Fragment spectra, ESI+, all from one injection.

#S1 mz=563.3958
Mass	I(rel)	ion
95.0855	33.42	C7H11+
187.1481	35.86	C14H19+
189.1637	31.40	C14H21+
191.1793	100.00	C14H23+
199.1480	30.35	C15H19+
201.1635	35.18	C15H21+
203.1795	48.61	C15H23+
205.1588	29.61	C14H21O+
217.1588	57.28	C15H21O+
407.3306	30.59
425.3416	84.28	C29H45O2+
426.3450	31.10
453.3365	93.41	C30H45O3+
454.3398	34.72
Assignment: Likely formula C33H54O7 ([M+H]+, ion C33H55O7+). Eluted at 251 s.

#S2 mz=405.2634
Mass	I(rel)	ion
62.9821	100.00
81.0700	41.63	C6H9+
95.0855	36.35	C7H11+
105.0699	67.29	C8H9+
109.1014	33.91	C8H13+
121.1012	32.01	C9H13+
133.1010	29.83	C10H13+
323.1961	60.16
341.2063	37.77
341.2484	62.74	C23H33O2+ loss of CH2O2 + H2O
351.2305	36.77	C24H31O2+ loss of 3 H2O
369.2427	56.69	C24H33O3+ loss of 2 H2O
387.2536	69.04	C24H35O4+ loss of H2O
405.2641	52.25	precursor
Assignment: Composition C24H37O5+; not identified further. Eluted at 253 s.

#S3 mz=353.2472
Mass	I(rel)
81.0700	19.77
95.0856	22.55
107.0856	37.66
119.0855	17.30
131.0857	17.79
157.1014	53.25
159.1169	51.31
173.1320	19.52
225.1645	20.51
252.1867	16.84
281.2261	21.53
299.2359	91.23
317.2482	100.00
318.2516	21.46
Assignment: Tentative formulas, best first: C24H33O2+, score 0.67. Assuming C24H33O2+: assigned ions: 299.2359 C21H31O+, 281.2261 C21H29+, 225.1645 C17H21+, 173.1320 C13H17+, 159.1169 C12H15+, 157.1014 C12H13+, 131.0857 C10H11+, 119.0855 C9H11+, 107.0856 C8H11+, 95.0856 C7H11+, 81.0700 C6H9+. Eluted at 254 s.

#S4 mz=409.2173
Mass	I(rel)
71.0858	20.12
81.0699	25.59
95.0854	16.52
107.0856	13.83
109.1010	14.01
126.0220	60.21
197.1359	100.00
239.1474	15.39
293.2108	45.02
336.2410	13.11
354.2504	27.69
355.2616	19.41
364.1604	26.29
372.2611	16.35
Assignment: Neutral losses: C2H7N to 364.1604. By mass alone: 109.1010 C8H13+, 107.0856 C8H11+, 95.0854 C7H11+, 81.0699 C6H9+, 71.0858 C5H11+. Eluted at 254 s.

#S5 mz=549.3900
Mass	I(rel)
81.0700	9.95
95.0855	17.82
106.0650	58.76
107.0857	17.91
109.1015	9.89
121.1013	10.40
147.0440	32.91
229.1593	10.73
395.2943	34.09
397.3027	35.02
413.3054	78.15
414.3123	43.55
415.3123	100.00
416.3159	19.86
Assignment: By mass alone: 121.1013 C9H13+, 109.1015 C8H13+, 107.0857 C8H11+, 106.0650 C7H8N+, 95.0855 C7H11+, 81.0700 C6H9+. Eluted at 254 s.

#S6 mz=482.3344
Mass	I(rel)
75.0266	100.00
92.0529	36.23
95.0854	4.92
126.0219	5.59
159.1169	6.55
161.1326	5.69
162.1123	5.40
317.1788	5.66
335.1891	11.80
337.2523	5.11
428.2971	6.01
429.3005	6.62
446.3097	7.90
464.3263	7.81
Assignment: By mass alone: 161.1326 C12H17+, 159.1169 C12H15+. Eluted at 255 s.

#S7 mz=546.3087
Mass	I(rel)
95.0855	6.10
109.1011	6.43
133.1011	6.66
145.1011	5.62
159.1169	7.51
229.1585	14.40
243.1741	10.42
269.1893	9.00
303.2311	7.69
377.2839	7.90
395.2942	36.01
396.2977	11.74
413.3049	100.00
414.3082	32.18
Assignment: Tentative composition C27H48NO8S+. Eluted at 255 s.

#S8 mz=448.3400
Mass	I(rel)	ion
81.0700	10.68	C6H9+
95.0856	15.12	C7H11+
109.1011	13.95	C8H13+
133.1012	12.49	C10H13+
159.1169	12.07	C12H15+
229.1588	19.13	C16H21O+
243.1744	10.27	C17H23O+
269.1896	10.91
303.2315	13.44	C20H31O2+
377.2839	10.90	C27H37O+ loss of H9NO3
395.2943	45.48	C27H39O2+ loss of 2 H2O + NH3
396.2987	11.66
413.3046	100.00	C27H41O3+ loss of H2O + NH3
414.3078	28.64
Assignment: [M+NH4]+ of C27H42O4; a weak lead is CC(CCCC(C)C1CCC2C3C(O)CC4=CC(=O)CCC4(C)C3CCC12C)C(=O)O or something close to it. Class: Steroids and steroid derivatives. Eluted at 255 s.
Possible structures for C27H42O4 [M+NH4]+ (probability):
CC(CCCC(C)C1CCC2C3C(O)CC4=CC(=O)CCC4(C)C3CCC12C)C(=O)O: 0.28
none of these: 0.72

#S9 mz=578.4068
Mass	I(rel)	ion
95.0856	16.55	C7H11+
121.1012	14.79	C9H13+
185.1321	15.71	C14H17+
187.1481	37.21	C14H19+
189.1640	28.20	C14H21+
201.1637	18.71	C15H21+
205.1581	25.42	C14H21O+
231.1386	15.08	C15H19O2+
393.3154	16.13
405.3164	15.31
423.3258	100.00
424.3293	41.94
439.3215	15.82
525.3590	18.58	C33H49O5+ loss of 2 H2O + NH3
Assignment: Tentative composition C33H56NO7+. Eluted at 256 s.

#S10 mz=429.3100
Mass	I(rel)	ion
81.0700	25.88	C6H9+
95.0854	24.17	C7H11+
119.0857	21.69	C9H11+
133.1012	21.81	C10H13+
135.0802	24.44	C9H11O+
147.1167	26.15	C11H15+
159.1168	36.01	C12H15+
177.1274	25.32	C12H17O+
191.1431	22.62	C13H19O+
335.2369	23.44
347.2577	72.51	C20H33N3O2+•
353.2484	44.58
371.2579	34.81
389.2685	100.00
Assignment: Tentative composition C21H41N4O5+. The call may need more than this one scan. Eluted at 256 s.

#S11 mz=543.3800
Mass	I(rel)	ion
93.0700	26.07	C7H9+
95.0853	12.82	C7H11+
107.0855	13.57	C8H11+
121.1013	12.78	C9H13+
133.1010	21.91	C10H13+
145.1015	13.23	C11H13+
159.1169	22.03	C12H15+
162.1127	50.78	C7H16NO3+
189.1638	13.66	C14H21+
393.2782	24.82	C19H41N2O4S+
405.3167	26.00
411.2902	72.27
423.3254	100.00	C21H47N2O4S+
424.3300	30.05
Assignment: Tentative composition C29H55N2O5S+. The call may need more than this one scan. Eluted at 256 s.

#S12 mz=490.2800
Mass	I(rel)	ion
81.0701	17.49	C6H9+
95.0855	22.23	C7H11+
107.0856	19.42	C8H11+
109.1012	14.73	C8H13+
119.0855	13.38	C9H11+
121.1012	18.53	C9H13+
133.1012	18.33	C10H13+
135.1170	17.63	C10H15+
147.1169	14.84	C11H15+
159.1168	15.42	C12H15+
173.1329	14.83	C13H17+
357.2787	100.00
358.2823	31.81
463.2314	20.84
Assignment: Composition C24H44NO7S+; not identified further. Eluted at 257 s.

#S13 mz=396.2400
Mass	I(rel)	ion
67.0546	42.75	C5H7+
69.0701	38.55	C5H9+
81.0700	99.37	C6H9+
83.0854	40.23	C6H11+
95.0855	91.99	C7H11+
97.1010	43.33	C7H13+
107.0853	32.47	C8H11+
109.1012	62.65	C8H13+
121.1013	37.67	C9H13+
123.1168	36.91	C9H15+
135.1169	32.10	C10H15+
263.2357	33.57
279.2312	77.39
361.2043	100.00	C18H33O5S+ loss of H2O + NH3
Assignment: Likely formula C18H34O6S ([M+NH4]+, ion C18H38NO6S+). Eluted at 257 s.

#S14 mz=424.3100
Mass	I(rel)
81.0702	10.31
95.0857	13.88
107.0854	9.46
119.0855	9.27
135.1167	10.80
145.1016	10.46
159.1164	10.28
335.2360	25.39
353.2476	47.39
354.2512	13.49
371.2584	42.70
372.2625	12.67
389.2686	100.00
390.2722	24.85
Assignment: By mass alone: 159.1164 C12H15+, 145.1016 C11H13+, 135.1167 C10H15+, 119.0855 C9H11+, 107.0854 C8H11+, 95.0857 C7H11+, 81.0702 C6H9+. Eluted at 258 s.

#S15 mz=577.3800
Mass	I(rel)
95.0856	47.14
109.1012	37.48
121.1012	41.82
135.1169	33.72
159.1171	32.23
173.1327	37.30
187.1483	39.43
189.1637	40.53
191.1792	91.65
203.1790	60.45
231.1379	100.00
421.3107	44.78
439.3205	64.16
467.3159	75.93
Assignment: By mass alone: 173.1327 C13H17+, 159.1171 C12H15+, 135.1169 C10H15+, 121.1012 C9H13+, 109.1012 C8H13+, 95.0856 C7H11+. Eluted at 258 s.

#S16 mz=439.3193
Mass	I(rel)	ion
95.0855	15.53	C7H11+
133.1012	14.53	C10H13+
147.1167	13.71	C11H15+
159.1169	15.44	C12H15+
173.1320	13.34	C13H17+
185.1324	16.66	C14H17+
187.1477	18.07	C14H19+
201.1635	13.37	C15H21+
203.1794	13.73	C15H23+
231.1380	36.91	C15H19O2+
243.2104	15.81	C18H27+
317.1789	41.72
335.1885	100.00
353.2000	19.41
Assignment: Tentative composition C29H43O3+. Eluted at 259 s.

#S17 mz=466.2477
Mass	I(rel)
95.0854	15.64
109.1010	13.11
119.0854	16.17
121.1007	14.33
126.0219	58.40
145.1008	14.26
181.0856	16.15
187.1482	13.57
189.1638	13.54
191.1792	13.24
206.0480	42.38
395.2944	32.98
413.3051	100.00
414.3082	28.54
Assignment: By mass alone: 145.1008 C11H13+, 121.1007 C9H13+, 119.0854 C9H11+, 109.1010 C8H13+, 95.0854 C7H11+. Eluted at 259 s.

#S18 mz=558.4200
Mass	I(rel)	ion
57.0340	5.55	C3H5O+
59.0496	100.00	C3H7O+
95.0855	4.44	C7H11+
109.1010	4.81	C8H13+
117.0910	40.28	C6H13O2+
121.1008	5.61	C9H13+
173.1322	4.24	C13H17+
175.1331	15.62	C9H19O3+
177.0552	6.66	C10H9O3+
185.1323	4.39	C14H17+
187.1478	4.38	C14H19+
191.1792	11.83	C14H23+
233.1751	4.57	C12H25O4+
439.3201	5.21
Assignment: [M+NH4]+ of C27H56O10, probably PPG (9), CC(O)COC(C)COC(C)COC(C)COC(C)COC(C)COC(C)COC(C)COC(C)CO. Class: Organooxygen compounds. Eluted at 260 s.
Possible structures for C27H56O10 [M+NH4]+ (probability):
PPG (9), CC(O)COC(C)COC(C)COC(C)COC(C)COC(C)COC(C)COC(C)COC(C)CO: 0.87
none of these: 0.13

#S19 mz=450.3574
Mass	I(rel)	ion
81.0700	14.34	C6H9+
95.0856	18.81	C7H11+
109.1011	13.20	C8H13+
121.1011	11.74	C9H13+
135.1167	14.12	C10H15+
147.1168	11.72	C11H15+
161.1325	14.56	C12H17+
175.1480	12.82	C13H19+
189.1637	13.56	C14H21+
201.1638	11.91	C15H21+
215.1798	13.70	C16H23+
397.3095	13.77	C27H41O2+ loss of 2 H2O + NH3
415.3205	100.00	C27H43O3+ loss of H2O + NH3
416.3236	35.69
Assignment: Likely formula C27H44O4 ([M+NH4]+, ion C27H48NO4+). Eluted at 261 s.

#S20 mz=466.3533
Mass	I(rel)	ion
95.0857	6.29	C7H11+
109.1009	4.71	C8H13+
126.0219	20.46
145.1008	5.56	C11H13+
159.1171	4.66	C12H15+
164.0374	4.60
206.0480	18.76
224.0588	4.29
269.1898	4.33
395.2944	34.62	C27H39O2+ loss of H9NO3
396.2977	10.88
413.3049	100.00	C27H41O3+ loss of 2 H2O + NH3
414.3080	32.30
466.3538	8.84	precursor
Assignment: Likely formula C27H44O5 ([M+NH4]+, ion C27H48NO5+). Eluted at 261 s.
Possible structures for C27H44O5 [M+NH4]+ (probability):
7beta,12alpha-Dihydroxy-3-oxo-5beta-cholestan-26-oic acid, CC(CCCC(C)C1CCC2C3C(O)CC4CC(=O)CCC4(C)C3CC(O)C12C)C(=O)O: 0.15
CC(CCC(O)C(C)C(=O)O)C1CCC2C3C(O)C=C4CC(O)CCC4(C)C3CCC12C: 0.08
C=CCC1C(O)C2C(CC(O)C3(C)C(C(C)CCC(=O)O)CCC23)C2(C)CCC(O)CC12: 0.07
none of these: 0.70

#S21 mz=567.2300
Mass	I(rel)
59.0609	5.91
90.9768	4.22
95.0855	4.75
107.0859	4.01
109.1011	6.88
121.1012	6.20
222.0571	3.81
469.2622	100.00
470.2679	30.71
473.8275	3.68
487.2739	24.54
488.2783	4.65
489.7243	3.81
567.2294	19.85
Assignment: Neutral losses: SO3 to 487.2739. By mass alone: 121.1012 C9H13+, 109.1011 C8H13+, 59.0609 C2H7N2+. Eluted at 261 s.

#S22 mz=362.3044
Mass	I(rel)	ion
57.0703	5.88	C4H9+
58.0657	15.98	C3H8N+
69.0702	3.56	C5H9+
81.0698	2.26	C6H9+
83.0857	3.70	C6H11+
90.9767	3.53
91.0542	39.87	C7H7+
92.0577	4.40
95.0855	2.22	C7H11+
149.0127	1.83
149.0234	5.97
270.2425	25.61	C16H32NO2+ loss of C7H8
271.2462	4.05
362.3055	100.00	precursor
Assignment: Likely C[N+](C)(CCCCCCCCCCCCCC(=O)O)Cc1ccccc1 or a close isomer (C23H40NO2, [M]+). Eluted at 262 s.
Possible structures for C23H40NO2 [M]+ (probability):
C[N+](C)(CCCCCCCCCCCCCC(=O)O)Cc1ccccc1: 0.74
none of these: 0.26

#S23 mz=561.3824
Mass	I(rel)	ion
95.0855	30.83	C7H11+
135.1165	21.41	C10H15+
142.9385	19.82
159.1172	21.69	C12H15+
163.1480	21.34	C12H19+
173.1328	21.73	C13H17+
187.1480	47.68	C14H19+
189.1652	26.59
191.1792	100.00	C14H23+
203.1424	20.90	C14H19O+
203.1797	31.10	C15H23+
233.1533	37.35	C15H21O2+
423.3246	22.27	C29H43O2+
441.3354	20.36	C29H45O3+
Assignment: Tentative composition C33H53O7+. Eluted at 262 s.

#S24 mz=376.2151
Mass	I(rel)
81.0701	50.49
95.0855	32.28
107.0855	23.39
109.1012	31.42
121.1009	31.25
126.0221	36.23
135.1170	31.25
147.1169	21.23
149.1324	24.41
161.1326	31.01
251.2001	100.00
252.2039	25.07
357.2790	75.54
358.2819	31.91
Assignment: By mass alone: 161.1326 C12H17+, 149.1324 C11H17+, 147.1169 C11H15+, 135.1170 C10H15+, 121.1009 C9H13+, 109.1012 C8H13+, 107.0855 C8H11+, 95.0855 C7H11+, 81.0701 C6H9+. Eluted at 262 s.

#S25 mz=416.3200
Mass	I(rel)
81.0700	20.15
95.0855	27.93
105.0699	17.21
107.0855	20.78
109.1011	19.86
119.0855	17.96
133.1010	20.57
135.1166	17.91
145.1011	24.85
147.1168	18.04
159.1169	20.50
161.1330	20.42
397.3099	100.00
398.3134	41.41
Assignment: By mass alone: 161.1330 C12H17+, 159.1169 C12H15+, 147.1168 C11H15+, 145.1011 C11H13+, 135.1166 C10H15+, 133.1010 C10H13+, 119.0855 C9H11+, 109.1011 C8H13+, 107.0855 C8H11+, 105.0699 C8H9+, 95.0855 C7H11+, 81.0700 C6H9+. Eluted at 263 s.

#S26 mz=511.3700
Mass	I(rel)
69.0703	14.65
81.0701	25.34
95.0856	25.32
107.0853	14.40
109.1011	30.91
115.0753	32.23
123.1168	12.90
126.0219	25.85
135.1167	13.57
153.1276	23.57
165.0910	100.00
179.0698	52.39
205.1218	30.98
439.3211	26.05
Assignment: By mass alone: 135.1167 C10H15+, 123.1168 C9H15+, 109.1011 C8H13+, 107.0853 C8H11+, 95.0856 C7H11+, 81.0701 C6H9+, 69.0703 C5H9+. Eluted at 263 s.

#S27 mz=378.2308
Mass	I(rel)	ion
67.0546	66.99	C5H7+
69.0701	11.47	C5H9+
81.0700	100.00	C6H9+
93.0698	10.08	C7H9+
95.0856	95.31	C7H11+
109.1012	27.71	C8H13+
121.1010	10.27	C9H13+
123.1167	27.91	C9H15+
137.1325	33.40	C10H17+
151.1479	11.94	C11H19+
173.1325	15.27	C13H17+
223.1695	10.28	C14H23O2+
279.2312	85.89	C18H31O2+ loss of H5NO3S
280.2344	20.76
Assignment: Likely formula C18H32O5S ([M+NH4]+, ion C18H36NO5S+). Eluted at 264 s.

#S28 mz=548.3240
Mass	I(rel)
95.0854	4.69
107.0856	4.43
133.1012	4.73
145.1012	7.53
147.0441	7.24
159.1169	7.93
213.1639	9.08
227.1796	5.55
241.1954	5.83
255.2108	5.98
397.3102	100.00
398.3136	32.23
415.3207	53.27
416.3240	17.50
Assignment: Likely formula C27H46O8S ([M+NH4]+, ion C27H50NO8S+). Eluted at 264 s.

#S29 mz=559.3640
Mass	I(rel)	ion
95.0854	18.02	C7H11+
145.1013	25.32	C11H13+
163.1484	19.86	C12H19+
173.1326	31.76	C13H17+
175.1480	58.35	C13H19+
185.1326	24.96	C14H17+
187.1481	87.06	C14H19+
189.1636	28.59	C14H21+
201.1637	100.00	C15H21+
203.1793	16.60	C15H23+
229.1586	25.34	C16H21O+
393.3160	16.49	C28H41O+
421.3094	32.40	C29H41O2+
439.3206	43.58	C29H43O3+
Assignment: Likely formula C33H50O7 ([M+H]+, ion C33H51O7+). Eluted at 264 s.

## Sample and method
Organism: Mus musculus
Instrument: Q Exactive
Preparation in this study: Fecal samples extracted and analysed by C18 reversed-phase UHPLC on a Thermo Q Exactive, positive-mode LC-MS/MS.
Treatment: control (no sleep disruption)
Method: C18 RP UHPLC, Q Exactive, positive mode
Material: feces
Medium: high-fat diet
Latitude and longitude as deposited: 42.06 N, 87.67 W
Time: before sleep disruption
Strain: C57BL/6N
Dataset: ONR MouseStudy
